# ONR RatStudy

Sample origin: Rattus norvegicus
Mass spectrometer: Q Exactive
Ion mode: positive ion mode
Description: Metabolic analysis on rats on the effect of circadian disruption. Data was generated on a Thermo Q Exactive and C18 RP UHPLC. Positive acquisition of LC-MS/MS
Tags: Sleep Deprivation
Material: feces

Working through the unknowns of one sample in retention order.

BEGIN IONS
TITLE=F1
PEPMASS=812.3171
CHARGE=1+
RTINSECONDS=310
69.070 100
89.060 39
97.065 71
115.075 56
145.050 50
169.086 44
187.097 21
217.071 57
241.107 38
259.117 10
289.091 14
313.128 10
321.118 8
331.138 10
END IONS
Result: Fragments with one fitting formula: 89.060 C4H9O2+, 69.070 C5H9+. Commonly read as 89.060 (polyethylene glycol unit), though other structures fit. Formula: undetermined. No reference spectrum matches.

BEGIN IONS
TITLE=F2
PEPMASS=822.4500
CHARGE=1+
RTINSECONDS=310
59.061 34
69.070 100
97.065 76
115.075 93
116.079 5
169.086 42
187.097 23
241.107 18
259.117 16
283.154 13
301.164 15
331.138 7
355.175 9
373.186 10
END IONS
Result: Fragments with one fitting formula: 69.070 C5H9+, 59.061 C2H7N2+. Formula: undetermined. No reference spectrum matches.

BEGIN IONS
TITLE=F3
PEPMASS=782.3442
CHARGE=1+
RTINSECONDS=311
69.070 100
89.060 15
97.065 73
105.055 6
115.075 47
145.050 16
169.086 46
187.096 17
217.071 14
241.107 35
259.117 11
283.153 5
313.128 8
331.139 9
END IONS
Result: Fragments with one fitting formula: 105.055 C4H9O3+, 89.060 C4H9O2+, 69.070 C5H9+. Commonly read as 89.060 (polyethylene glycol unit), though other structures fit. Formula: undetermined. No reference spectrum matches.

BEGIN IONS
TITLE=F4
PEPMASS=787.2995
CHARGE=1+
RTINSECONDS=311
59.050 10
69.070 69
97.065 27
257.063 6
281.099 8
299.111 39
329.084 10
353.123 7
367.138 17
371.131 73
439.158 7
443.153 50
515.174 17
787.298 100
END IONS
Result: Fragments with one fitting formula: 69.070 C5H9+, 59.050 C3H7O+. Formula: undetermined. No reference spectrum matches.

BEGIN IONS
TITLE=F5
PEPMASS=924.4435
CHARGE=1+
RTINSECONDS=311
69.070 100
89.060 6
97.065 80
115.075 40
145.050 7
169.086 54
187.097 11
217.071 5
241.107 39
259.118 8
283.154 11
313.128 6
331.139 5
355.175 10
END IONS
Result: Fragments with one fitting formula: 89.060 C4H9O2+, 69.070 C5H9+. Formula: undetermined. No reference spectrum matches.

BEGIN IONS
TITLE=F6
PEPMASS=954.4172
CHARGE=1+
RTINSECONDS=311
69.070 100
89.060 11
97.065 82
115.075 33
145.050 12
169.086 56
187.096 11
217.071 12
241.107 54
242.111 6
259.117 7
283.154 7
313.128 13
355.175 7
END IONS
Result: Fragments with one fitting formula: 89.060 C4H9O2+, 69.070 C5H9+. Formula: undetermined. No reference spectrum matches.

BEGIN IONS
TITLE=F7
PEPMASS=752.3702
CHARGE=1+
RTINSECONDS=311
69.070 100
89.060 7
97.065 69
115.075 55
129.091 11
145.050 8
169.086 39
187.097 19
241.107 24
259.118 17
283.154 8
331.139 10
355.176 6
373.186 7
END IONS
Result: Fragments with one fitting formula: 89.060 C4H9O2+, 69.070 C5H9+. Formula candidates: C34H58NO17+ (95% of fragment height). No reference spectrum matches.

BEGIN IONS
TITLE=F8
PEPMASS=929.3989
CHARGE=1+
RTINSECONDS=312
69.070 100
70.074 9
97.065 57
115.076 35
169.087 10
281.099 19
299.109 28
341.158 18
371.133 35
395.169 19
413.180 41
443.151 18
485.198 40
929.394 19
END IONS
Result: Fragments with one fitting formula: 69.070 C5H9+. Formula: undetermined. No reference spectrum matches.

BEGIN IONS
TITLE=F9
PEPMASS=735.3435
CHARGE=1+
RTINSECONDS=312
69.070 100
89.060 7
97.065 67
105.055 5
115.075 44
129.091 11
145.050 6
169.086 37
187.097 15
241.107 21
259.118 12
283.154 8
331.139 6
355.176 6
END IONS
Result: Fragments with one fitting formula: 105.055 C4H9O3+, 89.060 C4H9O2+, 69.070 C5H9+. Formula candidates: C34H55O17+ (92% of fragment height). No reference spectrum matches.

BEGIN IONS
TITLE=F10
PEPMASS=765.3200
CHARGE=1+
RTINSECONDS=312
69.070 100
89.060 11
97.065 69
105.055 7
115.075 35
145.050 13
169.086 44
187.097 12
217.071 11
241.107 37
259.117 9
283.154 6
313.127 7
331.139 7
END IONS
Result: Fragments with one fitting formula: 105.055 C4H9O3+, 89.060 C4H9O2+, 69.070 C5H9+. Formula: undetermined. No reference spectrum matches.

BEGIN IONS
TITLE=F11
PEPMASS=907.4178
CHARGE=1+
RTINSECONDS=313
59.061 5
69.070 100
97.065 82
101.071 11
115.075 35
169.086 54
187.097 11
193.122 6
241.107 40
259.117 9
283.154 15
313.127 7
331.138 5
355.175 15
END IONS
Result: Fragments with one fitting formula: 101.071 C4H9N2O+, 69.070 C5H9+. Formula: undetermined. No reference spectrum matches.

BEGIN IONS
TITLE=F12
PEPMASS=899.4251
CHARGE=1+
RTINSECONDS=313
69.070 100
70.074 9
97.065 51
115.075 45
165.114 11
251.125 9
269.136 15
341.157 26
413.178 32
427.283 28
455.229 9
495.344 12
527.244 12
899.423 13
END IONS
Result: Fragments with one fitting formula: 97.065 C6H9O+, 69.070 C5H9+. Formula: undetermined. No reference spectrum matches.

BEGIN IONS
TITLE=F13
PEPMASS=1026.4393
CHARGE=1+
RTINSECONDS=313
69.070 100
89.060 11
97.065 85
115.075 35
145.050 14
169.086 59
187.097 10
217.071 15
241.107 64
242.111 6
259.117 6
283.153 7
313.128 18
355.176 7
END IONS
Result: Fragments with one fitting formula: 89.060 C4H9O2+, 69.070 C5H9+. Formula: undetermined. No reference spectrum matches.

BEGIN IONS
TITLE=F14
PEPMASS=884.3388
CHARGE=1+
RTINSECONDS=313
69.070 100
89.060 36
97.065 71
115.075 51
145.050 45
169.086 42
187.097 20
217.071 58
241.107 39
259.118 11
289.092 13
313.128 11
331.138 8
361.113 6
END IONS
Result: Fragments with one fitting formula: 89.060 C4H9O2+, 69.070 C5H9+. Commonly read as 89.060 (polyethylene glycol unit), though other structures fit. Formula: undetermined. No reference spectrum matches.

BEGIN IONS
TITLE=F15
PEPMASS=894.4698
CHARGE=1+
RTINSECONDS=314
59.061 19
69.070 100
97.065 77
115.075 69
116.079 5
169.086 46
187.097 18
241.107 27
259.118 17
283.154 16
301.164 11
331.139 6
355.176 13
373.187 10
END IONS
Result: Fragments with one fitting formula: 69.070 C5H9+, 59.061 C2H7N2+. Formula: undetermined. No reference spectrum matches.
